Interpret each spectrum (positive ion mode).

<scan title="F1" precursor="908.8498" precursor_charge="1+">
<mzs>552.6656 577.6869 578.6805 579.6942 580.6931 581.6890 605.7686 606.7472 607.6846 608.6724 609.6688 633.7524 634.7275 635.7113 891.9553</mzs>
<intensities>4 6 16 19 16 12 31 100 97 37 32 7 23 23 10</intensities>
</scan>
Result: Tentative composition C57H112NO6+. The selected precursor is its M+2 isotope peak. RT = 4355 s

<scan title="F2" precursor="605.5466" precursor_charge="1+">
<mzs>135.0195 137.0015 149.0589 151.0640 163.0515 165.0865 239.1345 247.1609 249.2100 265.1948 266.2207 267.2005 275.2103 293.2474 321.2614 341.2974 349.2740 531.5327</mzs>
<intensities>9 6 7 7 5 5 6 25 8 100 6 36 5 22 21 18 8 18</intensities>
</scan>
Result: Tentative composition C39H73O4+. This scan alone may not settle the call. RT = 4356 s

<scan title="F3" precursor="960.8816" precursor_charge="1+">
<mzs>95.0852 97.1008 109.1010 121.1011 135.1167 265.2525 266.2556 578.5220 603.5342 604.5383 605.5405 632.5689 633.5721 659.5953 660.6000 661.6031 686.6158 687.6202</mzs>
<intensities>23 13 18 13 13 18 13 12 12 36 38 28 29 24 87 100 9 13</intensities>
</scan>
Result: The ion is C61H116NO6+. The selected precursor is its M+2 isotope peak. RT = 4357 s

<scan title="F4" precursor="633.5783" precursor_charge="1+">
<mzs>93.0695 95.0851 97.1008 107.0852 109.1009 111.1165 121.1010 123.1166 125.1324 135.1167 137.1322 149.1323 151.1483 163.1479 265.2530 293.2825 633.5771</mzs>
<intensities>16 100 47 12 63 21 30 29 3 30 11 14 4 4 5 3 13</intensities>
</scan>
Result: Peaks explained: 135.1167 C10H15+, 123.1166 C9H15+, 121.1010 C9H13+, 109.1009 C8H13+, 97.1008 C7H13+, 95.0851 C7H11+. Tentative composition C41H77O4+. RT = 4357 s

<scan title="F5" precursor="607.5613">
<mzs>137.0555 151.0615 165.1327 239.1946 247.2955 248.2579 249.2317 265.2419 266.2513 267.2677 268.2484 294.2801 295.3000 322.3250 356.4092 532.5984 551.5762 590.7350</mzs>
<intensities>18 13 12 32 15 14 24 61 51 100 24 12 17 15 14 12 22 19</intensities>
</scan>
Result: Tentative composition C39H75O4+. RT = 4361 s

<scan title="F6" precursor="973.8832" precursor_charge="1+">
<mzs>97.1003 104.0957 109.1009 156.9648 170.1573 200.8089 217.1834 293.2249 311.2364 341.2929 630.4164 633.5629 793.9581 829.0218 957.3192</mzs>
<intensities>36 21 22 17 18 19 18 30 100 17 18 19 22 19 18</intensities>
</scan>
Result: Tentative composition C61H117N2O6+. This ion alone may not settle the call. RT = 4361 s

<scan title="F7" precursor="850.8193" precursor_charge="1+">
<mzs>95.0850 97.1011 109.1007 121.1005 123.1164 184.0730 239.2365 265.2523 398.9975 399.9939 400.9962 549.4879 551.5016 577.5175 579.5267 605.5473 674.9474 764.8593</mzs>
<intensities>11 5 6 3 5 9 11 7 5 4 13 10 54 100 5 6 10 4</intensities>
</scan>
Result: Tentative composition C54H108NO5+. This scan alone may not settle the call. Some main peaks are unassigned, so the spectrum may be mixed. RT = 4364 s

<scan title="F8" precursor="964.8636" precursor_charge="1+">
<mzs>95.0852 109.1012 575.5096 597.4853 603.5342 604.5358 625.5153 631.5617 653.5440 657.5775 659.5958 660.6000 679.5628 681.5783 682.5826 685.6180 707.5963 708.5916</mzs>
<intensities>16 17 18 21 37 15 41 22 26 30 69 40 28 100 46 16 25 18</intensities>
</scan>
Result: Tentative composition C63H114NO5+. This scan alone may not settle the call. RT = 4365 s

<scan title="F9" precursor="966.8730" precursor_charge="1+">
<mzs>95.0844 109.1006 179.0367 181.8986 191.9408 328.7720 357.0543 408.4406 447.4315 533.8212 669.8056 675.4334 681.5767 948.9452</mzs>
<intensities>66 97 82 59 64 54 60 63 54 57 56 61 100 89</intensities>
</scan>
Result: Tentative composition C63H114NO5+. The selected precursor is its M+2 isotope peak. RT = 4369 s

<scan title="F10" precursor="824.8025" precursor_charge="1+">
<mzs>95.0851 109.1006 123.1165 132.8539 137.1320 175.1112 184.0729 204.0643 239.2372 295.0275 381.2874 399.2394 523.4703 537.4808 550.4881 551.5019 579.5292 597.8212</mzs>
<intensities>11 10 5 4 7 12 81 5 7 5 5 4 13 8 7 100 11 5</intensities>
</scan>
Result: Small ions: 137.1320 C10H17+, 123.1165 C9H15+, 109.1006 C8H13+, 95.0851 C7H11+. RT = 4371 s

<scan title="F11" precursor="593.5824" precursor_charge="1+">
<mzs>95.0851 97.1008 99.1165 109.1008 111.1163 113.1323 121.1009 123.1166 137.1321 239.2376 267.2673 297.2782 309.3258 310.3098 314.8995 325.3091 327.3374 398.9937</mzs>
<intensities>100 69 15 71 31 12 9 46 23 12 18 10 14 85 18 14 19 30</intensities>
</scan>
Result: Small ions: 123.1166 C9H15+, 111.1163 C8H15+, 109.1008 C8H13+, 97.1008 C7H13+, 95.0851 C7H11+. RT = 4373 s

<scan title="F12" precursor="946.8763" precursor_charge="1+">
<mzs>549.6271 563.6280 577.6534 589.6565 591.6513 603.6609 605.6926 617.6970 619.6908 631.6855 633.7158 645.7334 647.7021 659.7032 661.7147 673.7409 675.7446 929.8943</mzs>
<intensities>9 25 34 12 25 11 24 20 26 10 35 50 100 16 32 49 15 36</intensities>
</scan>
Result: Tentative composition C60H116NO6+. This scan alone may not settle the call. RT = 4379 s

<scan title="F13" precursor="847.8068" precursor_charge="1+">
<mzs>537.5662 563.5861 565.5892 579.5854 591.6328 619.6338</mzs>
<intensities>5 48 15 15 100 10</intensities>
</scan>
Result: Tentative composition C55H107O5+. This scan alone may not settle the call. RT = 4383 s

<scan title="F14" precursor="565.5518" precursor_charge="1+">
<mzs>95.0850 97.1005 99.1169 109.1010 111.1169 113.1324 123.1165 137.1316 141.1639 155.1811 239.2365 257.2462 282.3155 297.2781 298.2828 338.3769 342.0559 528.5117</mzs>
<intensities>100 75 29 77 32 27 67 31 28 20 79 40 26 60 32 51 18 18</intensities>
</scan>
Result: Tentative formulas, best first: C37H73O3+ 0.76. Top candidate: [M+H]+ of C37H72O3. Under C37H73O3+: fragment formulas: 239.2365 C16H31O+, 109.1010 C8H13+, 95.0850 C7H11+. RT = 4390 s

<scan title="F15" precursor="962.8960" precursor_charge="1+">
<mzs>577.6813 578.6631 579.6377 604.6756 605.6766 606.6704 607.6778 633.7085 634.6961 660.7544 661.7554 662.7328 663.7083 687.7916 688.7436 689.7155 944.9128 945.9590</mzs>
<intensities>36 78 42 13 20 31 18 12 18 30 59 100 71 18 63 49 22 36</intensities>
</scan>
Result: Tentative composition C61H118NO6+. The selected precursor is its M+2 isotope peak. RT = 4391 s

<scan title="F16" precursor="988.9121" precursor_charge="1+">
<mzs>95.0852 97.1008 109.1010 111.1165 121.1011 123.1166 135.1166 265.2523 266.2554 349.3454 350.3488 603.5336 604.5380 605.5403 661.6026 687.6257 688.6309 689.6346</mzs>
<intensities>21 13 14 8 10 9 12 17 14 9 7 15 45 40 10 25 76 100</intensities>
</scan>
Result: Tentative composition C63H120NO6+. The selected precursor is its M+2 isotope peak. RT = 4391 s

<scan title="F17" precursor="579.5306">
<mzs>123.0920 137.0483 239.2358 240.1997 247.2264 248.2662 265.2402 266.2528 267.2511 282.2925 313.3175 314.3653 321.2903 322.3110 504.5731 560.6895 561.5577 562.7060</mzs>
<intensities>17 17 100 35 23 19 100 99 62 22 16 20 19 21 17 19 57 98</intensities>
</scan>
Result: The ion is C37H71O4+. This scan alone may not settle the call. RT = 4393 s

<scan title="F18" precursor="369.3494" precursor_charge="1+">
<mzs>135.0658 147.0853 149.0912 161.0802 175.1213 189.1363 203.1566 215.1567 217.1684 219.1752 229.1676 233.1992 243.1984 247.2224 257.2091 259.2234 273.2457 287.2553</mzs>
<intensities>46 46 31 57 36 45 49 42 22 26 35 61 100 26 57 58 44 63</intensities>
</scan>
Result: The ion is C27H45+. This scan alone may not settle the call. Some main peaks are unassigned, so the spectrum may be mixed. RT = 4396 s

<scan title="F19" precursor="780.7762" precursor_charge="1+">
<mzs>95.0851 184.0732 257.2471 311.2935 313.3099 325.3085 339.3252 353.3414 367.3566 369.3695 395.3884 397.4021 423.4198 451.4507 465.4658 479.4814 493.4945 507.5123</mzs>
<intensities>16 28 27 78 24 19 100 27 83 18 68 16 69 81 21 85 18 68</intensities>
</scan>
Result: Tentative composition C50H102NO4+. RT = 4396 s

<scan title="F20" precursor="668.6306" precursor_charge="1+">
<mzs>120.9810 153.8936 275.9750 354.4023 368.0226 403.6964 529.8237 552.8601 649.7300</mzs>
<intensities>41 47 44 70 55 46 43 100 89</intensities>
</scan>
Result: The ion is C45H82NO2+. This scan alone may not settle the call. RT = 4400 s

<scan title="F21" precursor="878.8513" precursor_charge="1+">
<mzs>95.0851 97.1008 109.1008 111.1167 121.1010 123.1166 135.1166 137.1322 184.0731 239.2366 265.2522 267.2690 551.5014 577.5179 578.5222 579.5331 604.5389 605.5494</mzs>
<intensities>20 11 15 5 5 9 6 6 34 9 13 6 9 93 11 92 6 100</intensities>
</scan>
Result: Small ions: 135.1166 C10H15+, 123.1166 C9H15+, 109.1008 C8H13+, 97.1008 C7H13+, 95.0851 C7H11+. RT = 4401 s

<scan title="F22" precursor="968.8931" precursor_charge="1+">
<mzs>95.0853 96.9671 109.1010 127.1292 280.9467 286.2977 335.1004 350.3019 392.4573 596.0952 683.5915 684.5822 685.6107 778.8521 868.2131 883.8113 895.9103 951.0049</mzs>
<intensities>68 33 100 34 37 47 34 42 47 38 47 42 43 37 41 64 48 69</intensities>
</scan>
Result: Tentative composition C63H118NO5+. This scan alone may not settle the call. RT = 4405 s

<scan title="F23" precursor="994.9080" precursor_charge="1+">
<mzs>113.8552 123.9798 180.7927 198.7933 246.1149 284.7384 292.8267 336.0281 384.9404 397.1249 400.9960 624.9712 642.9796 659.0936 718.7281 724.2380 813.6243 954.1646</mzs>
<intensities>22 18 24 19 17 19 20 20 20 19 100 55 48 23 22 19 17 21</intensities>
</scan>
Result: Tentative composition C65H120NO5+. This ion alone may not settle the call. RT = 4406 s

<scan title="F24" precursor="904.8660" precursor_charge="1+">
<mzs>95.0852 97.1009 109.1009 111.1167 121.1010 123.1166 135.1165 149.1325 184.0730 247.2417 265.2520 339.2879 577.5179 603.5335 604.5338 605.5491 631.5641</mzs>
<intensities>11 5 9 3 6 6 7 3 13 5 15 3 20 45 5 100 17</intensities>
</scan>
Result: Tentative composition C58H114NO5+. This scan alone may not settle the call. RT = 4407 s

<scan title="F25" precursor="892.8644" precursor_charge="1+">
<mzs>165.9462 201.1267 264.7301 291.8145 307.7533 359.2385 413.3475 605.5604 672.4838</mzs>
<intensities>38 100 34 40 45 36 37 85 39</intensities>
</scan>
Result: Tentative composition C57H114NO5+. RT = 4413 s

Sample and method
Organism or sample type: Homo sapiens
Mass spectrometer: LTQ Orbitrap Velos
Method: lipidomics, positive mode
Material: Calu-3 2B4 cells
Treatment: mock infection
Time: 12 hours
Data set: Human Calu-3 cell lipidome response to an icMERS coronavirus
